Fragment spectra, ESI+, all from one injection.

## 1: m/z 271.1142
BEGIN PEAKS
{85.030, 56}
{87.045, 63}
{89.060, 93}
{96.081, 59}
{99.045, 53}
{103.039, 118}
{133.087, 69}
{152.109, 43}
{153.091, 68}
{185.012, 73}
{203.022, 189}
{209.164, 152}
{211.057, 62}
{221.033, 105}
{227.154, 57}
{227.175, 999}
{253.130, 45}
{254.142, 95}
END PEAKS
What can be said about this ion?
Fragments with one fitting formula: 103.039 C4H7O3+, 89.060 C4H9O2+, 87.045 C4H7O2+. Retention time: 0.9 min.

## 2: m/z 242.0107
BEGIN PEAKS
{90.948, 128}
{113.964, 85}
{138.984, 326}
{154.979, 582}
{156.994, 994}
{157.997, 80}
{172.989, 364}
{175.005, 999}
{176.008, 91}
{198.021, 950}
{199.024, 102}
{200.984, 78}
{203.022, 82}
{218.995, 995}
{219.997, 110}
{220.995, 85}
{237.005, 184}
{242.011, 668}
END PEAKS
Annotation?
Probably not a sample metabolite as such: iron adduct ion, FeC8H12NO4+. Retention time: 0.9 min.

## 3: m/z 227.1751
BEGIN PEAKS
{84.045, 65} [C4H6NO+]
{85.065, 70} [C5H9O+]
{96.081, 189} [C6H10N+]
{109.065, 32} [C7H9O+]
{114.091, 134} [C6H12NO+]
{118.086, 71} [C5H12NO2+]
{123.080, 35} [C8H11O+]
{125.060, 57} [C7H9O2+]
{151.075, 179}
{166.123, 33} [C10H16NO+]
{167.070, 328}
{168.101, 31} [C9H14NO2+]
{169.086, 287}
{183.013, 97}
{183.113, 115} [C9H15N2O2+]
{209.165, 209} [C12H21N2O+]
{210.168, 35}
{227.175, 999} [C12H23N2O2+ precursor]
END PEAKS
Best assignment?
Ion formula C12H23N2O2+; adduct and structure open. This scan alone may not settle the call. Retention time: 0.9 min.

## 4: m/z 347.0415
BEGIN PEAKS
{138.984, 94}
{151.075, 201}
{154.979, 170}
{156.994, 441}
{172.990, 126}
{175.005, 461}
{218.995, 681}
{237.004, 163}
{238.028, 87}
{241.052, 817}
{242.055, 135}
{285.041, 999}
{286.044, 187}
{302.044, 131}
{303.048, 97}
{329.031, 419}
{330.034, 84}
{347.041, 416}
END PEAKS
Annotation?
Reads as metal adduct ion. Retention time: 0.9 min.

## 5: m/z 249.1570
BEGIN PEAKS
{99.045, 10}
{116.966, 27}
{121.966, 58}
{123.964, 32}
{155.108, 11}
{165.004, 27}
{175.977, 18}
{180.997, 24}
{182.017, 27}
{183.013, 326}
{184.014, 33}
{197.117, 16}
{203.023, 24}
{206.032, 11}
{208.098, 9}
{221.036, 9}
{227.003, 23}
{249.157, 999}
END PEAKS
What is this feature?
Ion formula C12H22N2NaO2+; adduct and structure open. This ion alone may not settle the call. Retention time: 0.9 min.

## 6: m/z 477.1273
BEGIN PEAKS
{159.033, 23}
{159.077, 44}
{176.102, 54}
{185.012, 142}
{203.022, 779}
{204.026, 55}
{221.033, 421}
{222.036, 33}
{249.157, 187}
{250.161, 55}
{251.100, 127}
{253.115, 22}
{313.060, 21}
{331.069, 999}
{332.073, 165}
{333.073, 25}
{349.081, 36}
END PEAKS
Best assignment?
Reads as metal adduct ion. Retention time: 0.9 min.

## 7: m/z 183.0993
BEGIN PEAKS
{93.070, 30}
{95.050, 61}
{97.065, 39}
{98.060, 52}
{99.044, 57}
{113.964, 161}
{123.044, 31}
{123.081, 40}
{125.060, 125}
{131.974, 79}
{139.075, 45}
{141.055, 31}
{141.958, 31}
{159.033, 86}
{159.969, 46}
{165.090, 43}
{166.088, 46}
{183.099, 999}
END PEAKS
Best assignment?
Losses from the precursor: H2O to 165.090. Fragments with one fitting formula: 125.060 C7H9O2+, 123.044 C7H7O2+. Retention time: 0.9 min.

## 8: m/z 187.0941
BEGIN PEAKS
{81.070, 483} [C6H9+]
{83.086, 189} [C6H11+]
{85.065, 245} [C5H9O+]
{95.086, 182} [C7H11+]
{98.097, 264}
{99.044, 212} [C5H7O2+]
{99.081, 346} [C6H11O+]
{101.060, 206} [C5H9O2+]
{109.065, 294} [C7H9O+]
{111.044, 292} [C6H7O2+]
{123.080, 267} [C8H11O+]
{126.091, 999}
{127.075, 284} [C7H11O2+]
{128.071, 599}
{129.055, 160} [C6H9O3+]
{141.091, 621} [C8H13O2+]
{169.086, 234} [C9H13O3+]
{187.097, 166} [C9H15O4+ precursor]
END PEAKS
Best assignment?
Likely formula C9H14O4 ([M+H]+, ion C9H15O4+). Retention time: 0.9 min.

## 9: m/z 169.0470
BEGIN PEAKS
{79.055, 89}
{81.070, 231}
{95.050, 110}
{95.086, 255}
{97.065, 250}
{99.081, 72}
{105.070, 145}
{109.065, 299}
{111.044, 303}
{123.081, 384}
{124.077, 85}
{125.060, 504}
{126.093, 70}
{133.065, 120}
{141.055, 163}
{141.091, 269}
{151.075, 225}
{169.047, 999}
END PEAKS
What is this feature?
Best ion formula, uncertain: C6H10NaO4+. This scan alone may not settle the call. Retention time: 0.9 min.

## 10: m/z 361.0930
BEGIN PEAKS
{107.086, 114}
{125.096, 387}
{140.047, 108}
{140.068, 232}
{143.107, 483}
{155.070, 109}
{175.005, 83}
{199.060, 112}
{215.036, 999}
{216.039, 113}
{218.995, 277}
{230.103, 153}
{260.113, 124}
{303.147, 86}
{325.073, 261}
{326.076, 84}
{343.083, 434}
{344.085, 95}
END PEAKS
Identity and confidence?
Losses from the precursor: H2O to 343.083, 2 H2O to 325.073, C6H10O4 to 215.036. Fragments with one fitting formula: 155.070 C8H11O3+, 107.086 C8H11+. Retention time: 0.9 min.

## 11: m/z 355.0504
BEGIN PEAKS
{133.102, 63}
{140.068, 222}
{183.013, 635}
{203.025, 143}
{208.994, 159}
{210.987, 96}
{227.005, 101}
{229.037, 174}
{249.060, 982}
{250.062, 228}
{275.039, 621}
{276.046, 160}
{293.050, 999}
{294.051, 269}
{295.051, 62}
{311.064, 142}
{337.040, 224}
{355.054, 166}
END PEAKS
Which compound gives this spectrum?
Losses from the precursor: H2O to 337.040, C6H10O4 to 208.994. Retention time: 0.9 min.

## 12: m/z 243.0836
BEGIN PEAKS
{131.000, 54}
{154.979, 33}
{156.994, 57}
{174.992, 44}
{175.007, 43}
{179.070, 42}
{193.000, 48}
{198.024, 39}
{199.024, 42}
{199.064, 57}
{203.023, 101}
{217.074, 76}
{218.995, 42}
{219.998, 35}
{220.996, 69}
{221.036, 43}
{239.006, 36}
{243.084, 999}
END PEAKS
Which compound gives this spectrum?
Ion formula C9H16NaO6+; adduct and structure open. This ion alone may not settle the call. Retention time: 0.9 min.

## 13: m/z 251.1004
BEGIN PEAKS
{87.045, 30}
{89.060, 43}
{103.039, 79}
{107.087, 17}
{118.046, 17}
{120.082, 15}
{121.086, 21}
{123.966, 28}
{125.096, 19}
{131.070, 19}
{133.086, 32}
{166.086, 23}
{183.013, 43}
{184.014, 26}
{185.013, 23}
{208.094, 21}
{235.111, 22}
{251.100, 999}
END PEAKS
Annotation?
Best ion formula, uncertain: C10H16N2NaO4+. This scan alone may not settle the call. Retention time: 0.9 min.

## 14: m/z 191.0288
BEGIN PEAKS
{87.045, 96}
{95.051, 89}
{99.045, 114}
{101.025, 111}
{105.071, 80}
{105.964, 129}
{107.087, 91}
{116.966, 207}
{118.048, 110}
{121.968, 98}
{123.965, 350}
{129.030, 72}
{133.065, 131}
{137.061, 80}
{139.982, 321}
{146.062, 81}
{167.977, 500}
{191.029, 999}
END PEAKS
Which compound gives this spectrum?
No confident match or formula. Retention time: 0.9 min.

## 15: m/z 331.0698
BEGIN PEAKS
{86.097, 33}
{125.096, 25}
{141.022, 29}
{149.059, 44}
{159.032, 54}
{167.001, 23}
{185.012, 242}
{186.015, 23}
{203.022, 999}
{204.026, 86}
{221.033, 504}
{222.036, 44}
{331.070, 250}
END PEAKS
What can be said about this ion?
Losses from the precursor: C6H10O4 to 185.012. Ranked ion formulas (unconfirmed): C11H15N4O6S+ (85% of fragment height). Retention time: 1.0 min.

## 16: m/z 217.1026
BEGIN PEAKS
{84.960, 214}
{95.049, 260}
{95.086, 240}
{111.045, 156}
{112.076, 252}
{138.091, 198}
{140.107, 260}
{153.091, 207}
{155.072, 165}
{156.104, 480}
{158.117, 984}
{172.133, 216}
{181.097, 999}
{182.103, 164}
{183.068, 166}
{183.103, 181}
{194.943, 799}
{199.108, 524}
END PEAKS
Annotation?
Fragments with one fitting formula: 112.076 C6H10NO+, 95.086 C7H11+, 95.049 C6H7O+. Retention time: 1.1 min.

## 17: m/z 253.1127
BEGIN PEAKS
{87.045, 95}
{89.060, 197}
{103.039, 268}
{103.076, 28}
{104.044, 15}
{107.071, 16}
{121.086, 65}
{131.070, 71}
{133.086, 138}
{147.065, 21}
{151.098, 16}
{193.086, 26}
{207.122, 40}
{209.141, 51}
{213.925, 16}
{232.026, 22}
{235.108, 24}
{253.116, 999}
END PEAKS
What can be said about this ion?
Fragments with one fitting formula: 151.098 C7H11N4+, 107.071 C4H11O3+, 103.076 C5H11O2+, 103.039 C4H7O3+, 89.060 C4H9O2+, 87.045 C4H7O2+. Retention time: 1.1 min.

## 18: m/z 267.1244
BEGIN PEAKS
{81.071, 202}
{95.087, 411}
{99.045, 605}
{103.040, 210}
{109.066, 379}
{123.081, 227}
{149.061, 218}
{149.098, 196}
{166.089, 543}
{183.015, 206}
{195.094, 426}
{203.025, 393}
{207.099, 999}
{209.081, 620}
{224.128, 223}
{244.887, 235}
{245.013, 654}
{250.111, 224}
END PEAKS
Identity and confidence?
Fragments with one fitting formula: 123.081 C8H11O+. Retention time: 1.1 min.

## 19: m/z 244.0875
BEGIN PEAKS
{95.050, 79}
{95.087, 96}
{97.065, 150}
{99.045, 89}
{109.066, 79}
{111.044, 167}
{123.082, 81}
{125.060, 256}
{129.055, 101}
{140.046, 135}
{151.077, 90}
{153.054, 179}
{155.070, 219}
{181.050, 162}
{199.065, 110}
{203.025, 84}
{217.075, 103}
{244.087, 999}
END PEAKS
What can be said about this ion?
No annotation. Retention time: 1.2 min.

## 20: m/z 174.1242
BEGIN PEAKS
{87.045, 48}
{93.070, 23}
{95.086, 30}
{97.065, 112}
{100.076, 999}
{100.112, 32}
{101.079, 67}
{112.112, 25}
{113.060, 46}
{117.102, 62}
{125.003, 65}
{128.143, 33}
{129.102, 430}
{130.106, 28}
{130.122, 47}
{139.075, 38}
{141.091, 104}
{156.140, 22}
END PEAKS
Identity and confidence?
Losses from the precursor: CH3NO to 129.102. Fragments with one fitting formula: 129.102 C6H13N2O+, 117.102 C5H13N2O+, 100.076 C5H10NO+, 97.065 C6H9O+. Ranked ion formulas (unconfirmed): C7H16N3O2+ (66% of fragment height). Retention time: 1.2 min.

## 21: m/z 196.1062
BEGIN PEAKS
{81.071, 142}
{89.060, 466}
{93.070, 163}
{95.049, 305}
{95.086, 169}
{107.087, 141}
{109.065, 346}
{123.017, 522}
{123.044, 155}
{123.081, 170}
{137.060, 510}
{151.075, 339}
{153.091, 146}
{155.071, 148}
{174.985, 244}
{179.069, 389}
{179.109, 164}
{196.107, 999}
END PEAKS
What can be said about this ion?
Fragments with one fitting formula: 89.060 C4H9O2+. Retention time: 1.2 min.

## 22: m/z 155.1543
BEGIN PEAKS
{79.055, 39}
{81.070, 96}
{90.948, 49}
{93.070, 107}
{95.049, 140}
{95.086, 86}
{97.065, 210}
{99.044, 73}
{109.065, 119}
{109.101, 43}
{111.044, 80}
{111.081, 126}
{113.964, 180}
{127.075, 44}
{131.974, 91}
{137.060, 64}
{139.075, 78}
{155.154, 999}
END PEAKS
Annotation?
Fragments with one fitting formula: 109.101 C8H13+, 95.086 C7H11+, 81.070 C6H9+. Retention time: 1.2 min.

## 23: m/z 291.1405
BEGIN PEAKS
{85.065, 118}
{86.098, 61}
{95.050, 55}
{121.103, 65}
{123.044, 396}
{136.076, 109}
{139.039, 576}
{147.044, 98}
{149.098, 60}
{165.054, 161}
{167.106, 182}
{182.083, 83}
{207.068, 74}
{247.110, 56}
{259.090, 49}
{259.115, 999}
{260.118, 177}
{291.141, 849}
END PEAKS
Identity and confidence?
Losses from the precursor: CH4O to 259.115. Fragments with one fitting formula: 123.044 C7H7O2+, 85.065 C5H9O+. Retention time: 1.3 min.

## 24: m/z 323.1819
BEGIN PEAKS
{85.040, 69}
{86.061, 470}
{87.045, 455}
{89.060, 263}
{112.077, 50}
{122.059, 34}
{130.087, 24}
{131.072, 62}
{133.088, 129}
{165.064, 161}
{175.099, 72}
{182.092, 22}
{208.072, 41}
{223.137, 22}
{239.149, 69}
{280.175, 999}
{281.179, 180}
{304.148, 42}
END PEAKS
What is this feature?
Fragments with one fitting formula: 89.060 C4H9O2+, 87.045 C4H7O2+, 86.061 C4H8NO+, 85.040 C3H5N2O+. Retention time: 1.3 min.

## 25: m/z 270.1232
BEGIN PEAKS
{89.060, 10}
{94.066, 9} [C6H8N+]
{99.045, 15} [C5H7O2+]
{103.040, 18}
{106.066, 8} [C7H8N+]
{107.087, 10} [C8H11+]
{109.066, 14} [C7H9O+]
{119.061, 99} [C7H7N2+]
{134.060, 70} [C8H8NO+]
{151.076, 8} [C9H11O2+]
{153.092, 9}
{207.103, 13}
{209.168, 8}
{211.111, 18} [C13H13N3+•]
{212.121, 41}
{227.175, 33}
{243.057, 24}
{270.123, 999} [C15H16N3O2+ precursor]
END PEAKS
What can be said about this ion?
Likely formula C15H15N3O2 ([M+H]+, ion C15H16N3O2+). Retention time: 1.3 min.

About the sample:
Listed for the study as a whole: Homo sapiens, environmental samples
Instrument: Orbitrap (Q-Exactive)
Study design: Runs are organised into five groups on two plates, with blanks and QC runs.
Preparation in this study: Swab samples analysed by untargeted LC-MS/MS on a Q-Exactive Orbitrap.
This injection: material: swab
